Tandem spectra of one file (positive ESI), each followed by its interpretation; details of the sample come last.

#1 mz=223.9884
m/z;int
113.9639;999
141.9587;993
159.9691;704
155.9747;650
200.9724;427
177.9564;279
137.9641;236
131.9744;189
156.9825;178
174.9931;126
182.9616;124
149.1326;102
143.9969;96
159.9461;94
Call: Reads as inorganic or metal-containing ion. (p = 0.80). Retention time: 233 s.

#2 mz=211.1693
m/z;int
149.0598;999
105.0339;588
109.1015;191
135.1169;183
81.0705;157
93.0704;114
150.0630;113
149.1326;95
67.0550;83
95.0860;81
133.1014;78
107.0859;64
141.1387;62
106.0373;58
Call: Likely formula C13H22O2 ([M+H]+, ion C13H23O2+). Retention time: 206 s.

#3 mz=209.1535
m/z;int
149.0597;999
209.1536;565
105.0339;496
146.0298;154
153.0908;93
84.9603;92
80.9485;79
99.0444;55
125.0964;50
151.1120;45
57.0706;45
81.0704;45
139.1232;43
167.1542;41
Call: Ion formula probably C13H21O2+. Much of the strong signal is not assigned to this ion. Retention time: 225 s.

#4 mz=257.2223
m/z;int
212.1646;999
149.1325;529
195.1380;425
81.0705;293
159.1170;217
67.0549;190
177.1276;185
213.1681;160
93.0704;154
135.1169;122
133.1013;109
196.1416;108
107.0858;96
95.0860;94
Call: Ion formula probably C14H29N2O2+. Another ion of the same compound would help confirm this. (p = 0.82). Retention time: 216 s.
Peak assignments: 212.1646 = C12H22NO2+ loss of C2H7N | 149.1325 = C11H17+ | 135.1169 = C10H15+ | 133.1013 = C10H13+ | 107.0858 = C8H11+ | 95.0860 = C7H11+ | 93.0704 = C7H9+ | 81.0705 = C6H9+ | 67.0549 = C5H7+

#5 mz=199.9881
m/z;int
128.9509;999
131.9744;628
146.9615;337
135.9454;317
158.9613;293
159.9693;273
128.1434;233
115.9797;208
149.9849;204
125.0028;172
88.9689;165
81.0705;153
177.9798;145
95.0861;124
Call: Reads as inorganic or metal-containing ion. (p = 0.80). Retention time: 230 s.

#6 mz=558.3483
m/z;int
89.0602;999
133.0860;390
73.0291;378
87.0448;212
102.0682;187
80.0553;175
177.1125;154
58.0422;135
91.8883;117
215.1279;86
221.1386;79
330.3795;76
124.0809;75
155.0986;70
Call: Ion formula probably C25H52NO12+. The call may need more than this one scan. (p = 0.57). Retention time: 214 s.
Peak assignments: 221.1386 = C10H21O5+ | 215.1279 = C11H19O4+ | 177.1125 = C8H17O4+ | 133.0860 = C6H13O3+ | 89.0602 = C4H9O2+ | 87.0448 = C4H7O2+ | 73.0291 = C3H5O2+

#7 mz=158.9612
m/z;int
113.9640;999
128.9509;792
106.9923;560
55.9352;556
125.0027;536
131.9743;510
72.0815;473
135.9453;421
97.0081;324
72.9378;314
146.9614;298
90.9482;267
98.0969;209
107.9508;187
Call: Reads as inorganic or metal-containing ion. (p = 0.80). Retention time: 224 s.

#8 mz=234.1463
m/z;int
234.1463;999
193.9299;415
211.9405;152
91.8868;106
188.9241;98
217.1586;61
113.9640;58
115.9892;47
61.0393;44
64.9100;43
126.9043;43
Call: Ion formula C12H21NNaO2+; adduct and structure open. Another ion of the same compound would help confirm this. Retention time: 215 s.

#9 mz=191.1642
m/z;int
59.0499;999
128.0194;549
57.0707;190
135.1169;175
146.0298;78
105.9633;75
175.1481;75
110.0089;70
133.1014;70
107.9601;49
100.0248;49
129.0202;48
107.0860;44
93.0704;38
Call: Likely formula C10H22O3 ([M+H]+, ion C10H23O3+). (p = 0.85). Retention time: 220 s.
Candidates for C10H22O3 [M+H]+, with the chance of each: 1-(1-butoxypropan-2-yloxy)propan-2-ol, CCCCOCC(C)OCC(C)O: 0.17 | other: 0.83
Peak assignments: 107.0860 = C8H11+ loss of C2H12O3 | 59.0499 = C3H7O+ | 57.0707 = C4H9+

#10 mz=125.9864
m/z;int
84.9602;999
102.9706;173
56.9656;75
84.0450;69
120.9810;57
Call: Probably not a sample metabolite as such: calcium adduct ion, CaC3H4NO2+. (p = 0.65). Retention time: 217 s.

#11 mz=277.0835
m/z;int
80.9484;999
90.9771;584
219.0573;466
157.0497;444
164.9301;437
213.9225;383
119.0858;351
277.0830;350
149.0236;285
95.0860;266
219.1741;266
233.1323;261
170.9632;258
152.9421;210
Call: Small ions: 157.0497 C7H9O4+, 119.0858 C9H11+, 95.0860 C7H11+. Retention time: 229 s.

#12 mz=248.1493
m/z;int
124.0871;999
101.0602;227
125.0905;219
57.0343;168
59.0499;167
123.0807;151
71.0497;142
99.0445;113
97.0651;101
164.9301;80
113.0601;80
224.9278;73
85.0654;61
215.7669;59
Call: Small ions: 124.0871 C6H10N3+, 113.0601 C6H9O2+, 101.0602 C5H9O2+, 99.0445 C5H7O2+, 97.0651 C6H9O+, 85.0654 C5H9O+, 71.0497 C4H7O+. Retention time: 220 s.

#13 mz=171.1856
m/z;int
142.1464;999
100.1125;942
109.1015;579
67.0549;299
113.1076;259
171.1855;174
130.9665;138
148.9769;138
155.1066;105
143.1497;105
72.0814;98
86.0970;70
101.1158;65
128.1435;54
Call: Likely formula C10H22N2 ([M+H]+, ion C10H23N2+). (p = 0.84). Retention time: 207 s.
Peak assignments: 171.1855 = precursor | 128.1435 = C8H18N+ loss of C2H5N | 113.1076 = C6H13N2+ loss of C4H10 | 100.1125 = C6H14N+ loss of C4H9N | 86.0970 = C5H12N+ loss of C5H11N | 72.0814 = C4H10N+ loss of C6H13N | 67.0549 = C5H7+

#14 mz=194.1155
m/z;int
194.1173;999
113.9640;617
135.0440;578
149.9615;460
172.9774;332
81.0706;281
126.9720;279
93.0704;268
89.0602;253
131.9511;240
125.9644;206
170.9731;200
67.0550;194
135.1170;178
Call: Reads as inorganic or metal-containing ion. This scan alone may not settle the call. (p = 0.78). Retention time: 210 s.

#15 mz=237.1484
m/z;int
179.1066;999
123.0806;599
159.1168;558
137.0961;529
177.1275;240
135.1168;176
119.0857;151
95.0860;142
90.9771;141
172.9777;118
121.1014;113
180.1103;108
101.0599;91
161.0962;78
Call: Likely formula C14H20O3 ([M+H]+, ion C14H21O3+). (p = 0.78). Retention time: 218 s.
Candidates for C14H20O3 [M+H]+, with the chance of each: CC(=O)C=C(C)C12OOC(C=C1C)CC2(C)C: 0.47 | CC(=O)C=C(C)C12OC1(C)C1OC1CC2(C)C: 0.12 | 4-[5-(4-oxopentan-2-yl)furan-2-yl]pentan-2-one, CC(=O)CC(C)c1ccc(C(C)CC(C)=O)o1: 0.10 | other: 0.31
Peak assignments: 179.1066 = C11H15O2+ loss of C3H6O | 177.1275 = C12H17O+ loss of C2H4O2 | 161.0962 = C11H13O+ loss of C3H8O2 | 159.1168 = C12H15+ loss of C2H6O3 | 137.0961 = C9H13O+ | 135.1168 = C10H15+ | 123.0806 = C8H11O+ | 121.1014 = C9H13+ | 119.0857 = C9H11+ | 101.0599 = C5H9O2+ | 95.0860 = C7H11+

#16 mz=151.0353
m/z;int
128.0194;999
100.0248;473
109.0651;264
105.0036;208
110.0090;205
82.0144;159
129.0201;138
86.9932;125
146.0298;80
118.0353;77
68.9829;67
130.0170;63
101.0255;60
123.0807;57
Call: Probably not a sample metabolite as such: magnesium adduct ion, MgC5H7N2O2+. (p = 0.79). Retention time: 222 s.

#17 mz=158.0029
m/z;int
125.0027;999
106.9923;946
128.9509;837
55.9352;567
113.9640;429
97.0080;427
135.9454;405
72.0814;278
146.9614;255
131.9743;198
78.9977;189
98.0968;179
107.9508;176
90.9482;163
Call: No annotation. Retention time: 205 s.

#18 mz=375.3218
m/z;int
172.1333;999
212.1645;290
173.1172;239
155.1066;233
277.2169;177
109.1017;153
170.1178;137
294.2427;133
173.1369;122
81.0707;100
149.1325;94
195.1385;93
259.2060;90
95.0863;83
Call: Formula candidates: C20H43N2O4+ 0.37. Small ions: 173.1172 C9H17O3+, 172.1333 C9H18NO2+, 170.1178 C9H16NO2+, 149.1325 C11H17+, 109.1017 C8H13+. Retention time: 212 s.

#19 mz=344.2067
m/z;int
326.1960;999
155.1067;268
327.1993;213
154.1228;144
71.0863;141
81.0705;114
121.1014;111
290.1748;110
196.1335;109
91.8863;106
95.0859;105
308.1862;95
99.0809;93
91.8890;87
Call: Ion formula probably C17H30NO6+. (p = 0.81). Retention time: 217 s.
Peak assignments: 326.1960 = C17H28NO5+ loss of H2O | 308.1862 = C17H26NO4+ loss of 2 H2O | 196.1335 = C11H18NO2+ | 155.1067 = C9H15O2+ | 154.1228 = C9H16NO+ | 121.1014 = C9H13+ | 99.0809 = C6H11O+ | 95.0859 = C7H11+ | 81.0705 = C6H9+ | 71.0863 = C5H11+

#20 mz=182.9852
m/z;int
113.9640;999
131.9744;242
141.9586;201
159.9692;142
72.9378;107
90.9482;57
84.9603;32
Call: Reads as inorganic or metal-containing ion. (p = 0.80). Retention time: 208 s.

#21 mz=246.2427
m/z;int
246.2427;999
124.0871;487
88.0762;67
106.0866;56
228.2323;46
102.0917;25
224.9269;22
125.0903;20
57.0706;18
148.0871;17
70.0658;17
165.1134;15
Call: Ion formula C14H32NO2+; adduct and structure open. Retention time: 225 s.

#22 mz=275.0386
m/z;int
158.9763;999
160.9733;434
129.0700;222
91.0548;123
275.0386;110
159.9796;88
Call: Ion formula probably C16H13Cl2+. (p = 0.80). Retention time: 233 s.
Peak assignments: 275.0386 = precursor | 158.9763 = C7H5Cl2+ | 129.0700 = C10H9+ | 91.0548 = C7H7+

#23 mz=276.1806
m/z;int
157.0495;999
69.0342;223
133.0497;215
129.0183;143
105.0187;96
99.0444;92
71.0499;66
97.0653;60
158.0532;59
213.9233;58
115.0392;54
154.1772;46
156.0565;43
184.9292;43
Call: Ion formula probably C13H26NO5+. This scan alone may not settle the call. Much of the strong signal is not assigned to this ion. Retention time: 220 s.

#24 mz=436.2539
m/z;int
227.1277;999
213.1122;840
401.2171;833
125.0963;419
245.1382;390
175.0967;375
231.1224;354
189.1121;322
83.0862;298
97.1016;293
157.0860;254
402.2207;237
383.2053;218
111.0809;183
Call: Ion formula probably C20H38NO9+. Retention time: 231 s.
Peak assignments: 401.2171 = C20H33O8+ loss of H2O + NH3 | 245.1382 = C12H21O5+ | 231.1224 = C11H19O5+ | 227.1277 = C12H19O4+ | 213.1122 = C11H17O4+ | 189.1121 = C9H17O4+ | 175.0967 = C8H15O4+ | 157.0860 = C8H13O3+ | 125.0963 = C8H13O+ | 111.0809 = C7H11O+ | 97.1016 = C7H13+ | 83.0862 = C6H11+

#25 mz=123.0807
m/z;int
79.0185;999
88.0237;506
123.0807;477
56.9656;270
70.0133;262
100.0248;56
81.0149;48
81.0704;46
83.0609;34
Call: Likely formula C8H10O ([M+H]+, ion C8H11O+). Retention time: 206 s.

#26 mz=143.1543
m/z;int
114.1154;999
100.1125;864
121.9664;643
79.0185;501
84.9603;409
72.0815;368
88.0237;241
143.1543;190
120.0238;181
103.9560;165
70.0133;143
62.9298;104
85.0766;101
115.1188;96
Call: Likely formula C8H18N2 ([M+H]+, ion C8H19N2+). Retention time: 230 s.

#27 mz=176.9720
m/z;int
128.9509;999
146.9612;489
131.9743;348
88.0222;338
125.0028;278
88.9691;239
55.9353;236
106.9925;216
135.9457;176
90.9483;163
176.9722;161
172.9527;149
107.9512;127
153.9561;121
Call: Reads as inorganic or metal-containing ion. (p = 0.80). Retention time: 205 s.

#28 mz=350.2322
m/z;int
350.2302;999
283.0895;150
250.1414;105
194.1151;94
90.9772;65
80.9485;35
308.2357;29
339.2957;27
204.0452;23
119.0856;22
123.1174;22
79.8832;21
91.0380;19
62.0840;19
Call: Small ions: 123.1174 C9H15+, 119.0856 C9H11+. Retention time: 222 s.

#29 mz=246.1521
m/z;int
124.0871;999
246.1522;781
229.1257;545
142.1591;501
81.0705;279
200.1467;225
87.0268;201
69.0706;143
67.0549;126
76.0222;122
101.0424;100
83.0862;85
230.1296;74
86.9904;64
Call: Ion formula C12H24NO2S+; adduct and structure open. (p = 0.99). Retention time: 231 s.
Peak assignments: 246.1522 = precursor | 229.1257 = C12H21O2S+ loss of NH3 | 200.1467 = C11H22NS+ loss of CH2O2 | 142.1591 = C9H20N+ | 101.0424 = C5H9S+ | 87.0268 = C4H7S+ | 86.9904 = C3H3OS+ | 83.0862 = C6H11+ | 81.0705 = C6H9+ | 76.0222 = C2H6NS+ | 69.0706 = C5H9+ | 67.0549 = C5H7+

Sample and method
Sample origin: Homo sapiens
MS platform: Q Exactive
Study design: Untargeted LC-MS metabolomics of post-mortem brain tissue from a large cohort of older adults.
Material: brain tissue
Dataset: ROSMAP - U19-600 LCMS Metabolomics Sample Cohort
